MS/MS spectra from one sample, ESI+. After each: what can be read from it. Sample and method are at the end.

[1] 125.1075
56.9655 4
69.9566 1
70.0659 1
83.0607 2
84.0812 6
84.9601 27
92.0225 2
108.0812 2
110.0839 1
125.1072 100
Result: Best ion formula, uncertain: C7H13N2+. Retention time: 90 s.

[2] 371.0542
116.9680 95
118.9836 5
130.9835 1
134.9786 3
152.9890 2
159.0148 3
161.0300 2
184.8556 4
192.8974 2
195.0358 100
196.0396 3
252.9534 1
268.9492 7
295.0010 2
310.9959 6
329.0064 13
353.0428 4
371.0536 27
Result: Reads as metal adduct ion. Retention time: 91 s.

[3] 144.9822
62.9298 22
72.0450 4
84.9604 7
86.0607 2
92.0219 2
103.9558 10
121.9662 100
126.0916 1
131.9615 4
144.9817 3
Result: Reads as inorganic or metal-containing ion. Retention time: 91 s.

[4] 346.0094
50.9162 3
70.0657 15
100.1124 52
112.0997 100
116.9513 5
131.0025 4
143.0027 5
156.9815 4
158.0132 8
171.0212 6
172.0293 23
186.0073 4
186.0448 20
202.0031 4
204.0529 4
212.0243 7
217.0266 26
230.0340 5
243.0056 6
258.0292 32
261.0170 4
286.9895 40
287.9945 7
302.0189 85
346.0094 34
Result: By mass alone: 100.1124 C6H14N+, 70.0657 C4H8N+. Retention time: 91 s.

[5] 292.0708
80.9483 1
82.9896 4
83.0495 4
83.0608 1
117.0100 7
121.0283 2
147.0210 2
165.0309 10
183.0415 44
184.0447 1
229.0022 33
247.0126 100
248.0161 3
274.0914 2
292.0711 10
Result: Likely calcium adduct ion: CaC9H18NO7+. Retention time: 92 s.

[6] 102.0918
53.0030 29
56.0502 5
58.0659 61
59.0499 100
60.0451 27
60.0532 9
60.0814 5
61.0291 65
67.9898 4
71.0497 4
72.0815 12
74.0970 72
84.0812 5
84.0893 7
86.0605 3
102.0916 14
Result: Neutral losses: CO to 74.0970, CH2O to 72.0815, C3H6 to 60.0451. By mass alone: 74.0970 C4H12N+, 60.0814 C3H10N+. Retention time: 93 s.

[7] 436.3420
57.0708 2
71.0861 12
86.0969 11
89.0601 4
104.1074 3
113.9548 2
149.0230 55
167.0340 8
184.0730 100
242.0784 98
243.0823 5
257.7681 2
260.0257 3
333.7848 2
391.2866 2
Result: By mass alone: 86.0969 C5H12N+, 71.0861 C5H11+. Retention time: 93 s.

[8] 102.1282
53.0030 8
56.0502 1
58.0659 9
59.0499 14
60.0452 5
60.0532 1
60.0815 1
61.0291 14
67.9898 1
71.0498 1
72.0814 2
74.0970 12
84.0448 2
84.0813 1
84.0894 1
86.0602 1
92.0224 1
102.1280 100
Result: Neutral losses: C2H4 to 74.0970. By mass alone: 74.0970 C4H12N+, 72.0814 C4H10N+. Retention time: 93 s.

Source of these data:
Sample origin: Homo sapiens
Acquired on: Q-Exactive MS
Study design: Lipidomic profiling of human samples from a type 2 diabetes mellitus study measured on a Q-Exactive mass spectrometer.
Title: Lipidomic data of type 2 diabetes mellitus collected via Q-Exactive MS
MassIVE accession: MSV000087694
